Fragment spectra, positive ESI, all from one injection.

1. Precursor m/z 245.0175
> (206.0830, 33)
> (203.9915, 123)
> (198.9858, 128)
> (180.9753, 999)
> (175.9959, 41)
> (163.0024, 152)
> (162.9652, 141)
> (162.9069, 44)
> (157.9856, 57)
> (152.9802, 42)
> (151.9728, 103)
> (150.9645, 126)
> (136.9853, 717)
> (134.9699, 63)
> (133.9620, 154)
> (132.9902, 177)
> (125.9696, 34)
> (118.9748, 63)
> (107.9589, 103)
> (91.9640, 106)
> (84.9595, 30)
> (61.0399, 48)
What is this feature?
Likely inorganic or metal-containing ion. Retention time: 8.1 min.

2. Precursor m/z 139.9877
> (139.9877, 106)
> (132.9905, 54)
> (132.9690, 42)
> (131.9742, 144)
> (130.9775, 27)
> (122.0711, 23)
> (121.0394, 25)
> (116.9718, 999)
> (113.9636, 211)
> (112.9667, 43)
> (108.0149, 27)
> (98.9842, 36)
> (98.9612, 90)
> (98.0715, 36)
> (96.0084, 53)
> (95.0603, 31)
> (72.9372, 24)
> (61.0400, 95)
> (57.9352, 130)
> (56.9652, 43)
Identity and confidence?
Likely inorganic or metal-containing ion. Retention time: 8.1 min.

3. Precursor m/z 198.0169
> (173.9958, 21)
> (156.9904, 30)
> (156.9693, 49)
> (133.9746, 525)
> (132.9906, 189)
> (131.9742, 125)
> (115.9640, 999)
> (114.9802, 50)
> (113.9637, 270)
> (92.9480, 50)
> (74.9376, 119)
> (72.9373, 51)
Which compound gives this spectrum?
Likely inorganic or metal-containing ion. Retention time: 8.0 min.

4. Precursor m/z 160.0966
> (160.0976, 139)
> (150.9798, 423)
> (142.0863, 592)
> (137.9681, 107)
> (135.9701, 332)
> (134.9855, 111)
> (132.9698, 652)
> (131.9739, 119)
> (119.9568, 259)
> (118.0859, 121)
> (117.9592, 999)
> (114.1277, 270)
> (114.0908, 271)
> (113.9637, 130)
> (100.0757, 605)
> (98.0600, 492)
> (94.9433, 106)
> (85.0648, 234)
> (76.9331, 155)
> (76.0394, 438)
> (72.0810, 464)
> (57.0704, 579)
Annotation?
Likely formula C7H13NO3 ([M+H]+, ion C7H14NO3+). Retention time: 8.0 min.

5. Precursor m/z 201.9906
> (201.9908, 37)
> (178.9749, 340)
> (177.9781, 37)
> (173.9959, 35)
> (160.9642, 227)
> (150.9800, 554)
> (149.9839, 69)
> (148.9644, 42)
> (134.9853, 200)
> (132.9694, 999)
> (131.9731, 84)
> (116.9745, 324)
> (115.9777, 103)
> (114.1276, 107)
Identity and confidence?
Likely inorganic or metal-containing ion. Retention time: 8.1 min.

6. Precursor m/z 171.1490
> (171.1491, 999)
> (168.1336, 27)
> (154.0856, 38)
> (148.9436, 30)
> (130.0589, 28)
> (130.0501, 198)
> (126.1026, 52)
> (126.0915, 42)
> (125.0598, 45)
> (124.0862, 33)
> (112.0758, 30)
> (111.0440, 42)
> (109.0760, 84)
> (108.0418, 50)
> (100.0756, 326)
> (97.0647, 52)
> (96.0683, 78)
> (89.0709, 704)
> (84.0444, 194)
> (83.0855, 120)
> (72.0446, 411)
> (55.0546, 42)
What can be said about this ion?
Tentatively 3-Cyclohexyl-1,1-dimethylurea, CN(C)C(=O)NC1CCCCC1 or a related isomer (C9H18N2O, [M+H]+). Retention time: 8.1 min.
Peaks:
  171.1491 C9H19N2O+ (precursor)
  126.0915 C7H12NO+
  112.0758 C6H10NO+
  109.0760 C6H9N2+
  100.0756 C5H10NO+
  97.0647 C6H9O+
  89.0709 C3H9N2O+
  84.0444 C4H6NO+
  83.0855 C6H11+
  72.0446 C3H6NO+
  55.0546 C4H7+
Candidates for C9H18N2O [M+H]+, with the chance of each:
  0.44 3-Cyclohexyl-1,1-dimethylurea, CN(C)C(=O)NC1CCCCC1
  0.56 none of these

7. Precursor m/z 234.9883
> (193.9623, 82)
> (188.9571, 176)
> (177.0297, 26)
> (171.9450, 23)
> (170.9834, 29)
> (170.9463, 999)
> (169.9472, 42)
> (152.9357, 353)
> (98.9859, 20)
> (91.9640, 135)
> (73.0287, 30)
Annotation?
Likely inorganic or metal-containing ion. Retention time: 8.1 min.

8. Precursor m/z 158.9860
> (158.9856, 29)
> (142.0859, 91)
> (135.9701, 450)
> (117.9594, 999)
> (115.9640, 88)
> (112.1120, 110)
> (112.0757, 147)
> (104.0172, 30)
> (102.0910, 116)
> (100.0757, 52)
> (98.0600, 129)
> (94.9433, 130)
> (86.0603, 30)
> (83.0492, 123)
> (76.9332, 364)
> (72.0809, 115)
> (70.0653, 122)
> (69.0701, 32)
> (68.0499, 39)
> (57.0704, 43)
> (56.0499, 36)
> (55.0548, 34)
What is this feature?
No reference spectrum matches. No formula scored well. Retention time: 8.1 min.

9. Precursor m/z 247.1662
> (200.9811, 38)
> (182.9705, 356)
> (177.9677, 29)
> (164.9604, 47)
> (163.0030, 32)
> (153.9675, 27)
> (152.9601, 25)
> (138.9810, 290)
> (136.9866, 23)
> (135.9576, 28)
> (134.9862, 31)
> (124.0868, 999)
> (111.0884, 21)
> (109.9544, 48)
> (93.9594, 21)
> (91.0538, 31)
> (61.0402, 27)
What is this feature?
Likely formula C6H9N3 ([2M+H]+, ion C12H19N6+). This ion alone may not settle the call. Retention time: 8.0 min.
Peaks:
  124.0868 C6H10N3+

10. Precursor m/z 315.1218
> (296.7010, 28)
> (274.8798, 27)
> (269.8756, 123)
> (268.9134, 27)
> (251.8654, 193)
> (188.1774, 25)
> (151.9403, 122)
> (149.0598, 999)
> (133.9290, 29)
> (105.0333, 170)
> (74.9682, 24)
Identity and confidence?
Likely Diethylene glycol dibenzoate, O=C(OCCOCCOC(=O)c1ccccc1)c1ccccc1 (C18H18O5, [M+H]+). Retention time: 8.0 min.
Peaks:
  149.0598 C9H9O2+ (*CCOC(=O)c1ccccc1)
  105.0333 C7H5O+ benzoyl
Candidates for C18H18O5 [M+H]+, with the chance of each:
  0.77 Diethylene glycol dibenzoate, O=C(OCCOCCOC(=O)c1ccccc1)c1ccccc1
  0.23 none of these

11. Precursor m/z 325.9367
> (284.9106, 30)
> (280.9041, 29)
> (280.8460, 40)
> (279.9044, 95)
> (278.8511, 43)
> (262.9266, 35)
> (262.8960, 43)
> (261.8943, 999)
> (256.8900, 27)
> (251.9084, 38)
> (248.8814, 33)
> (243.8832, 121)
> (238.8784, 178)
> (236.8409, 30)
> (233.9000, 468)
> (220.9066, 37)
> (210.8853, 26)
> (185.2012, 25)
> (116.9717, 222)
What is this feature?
Likely inorganic or metal-containing ion. Retention time: 7.9 min.

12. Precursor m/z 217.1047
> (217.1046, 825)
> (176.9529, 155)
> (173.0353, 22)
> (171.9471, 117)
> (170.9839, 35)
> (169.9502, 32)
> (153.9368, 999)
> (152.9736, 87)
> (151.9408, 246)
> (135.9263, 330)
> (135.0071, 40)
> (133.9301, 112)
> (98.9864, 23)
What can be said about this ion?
Likely inorganic or metal-containing ion. Retention time: 7.9 min.

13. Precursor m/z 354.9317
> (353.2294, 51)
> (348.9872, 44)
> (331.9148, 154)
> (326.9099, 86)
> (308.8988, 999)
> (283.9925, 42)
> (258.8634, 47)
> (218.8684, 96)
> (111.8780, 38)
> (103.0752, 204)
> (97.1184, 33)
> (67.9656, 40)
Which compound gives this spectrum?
Likely inorganic or metal-containing ion. Retention time: 8.1 min.

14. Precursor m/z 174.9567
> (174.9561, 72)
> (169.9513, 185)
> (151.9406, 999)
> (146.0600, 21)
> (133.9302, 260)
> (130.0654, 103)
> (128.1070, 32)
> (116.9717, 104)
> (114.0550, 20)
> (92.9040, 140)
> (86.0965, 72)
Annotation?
Likely inorganic or metal-containing ion. Retention time: 7.9 min.

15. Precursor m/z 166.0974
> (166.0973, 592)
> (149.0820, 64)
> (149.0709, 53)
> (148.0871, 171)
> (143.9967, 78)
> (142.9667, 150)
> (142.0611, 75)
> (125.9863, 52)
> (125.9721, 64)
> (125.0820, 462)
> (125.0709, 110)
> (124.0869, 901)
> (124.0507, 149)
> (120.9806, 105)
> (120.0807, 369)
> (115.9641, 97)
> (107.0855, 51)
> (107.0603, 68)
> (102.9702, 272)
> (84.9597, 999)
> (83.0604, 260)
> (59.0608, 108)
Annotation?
Best ion formula, uncertain: C8H12N3O+. Retention time: 8.0 min.

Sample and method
Organism: Homo sapiens
Acquired on: Q Exactive
Sample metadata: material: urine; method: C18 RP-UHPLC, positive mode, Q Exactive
Title: IIN - Seed Urine Data
Keywords: Urine, Diabetes, Human
Repository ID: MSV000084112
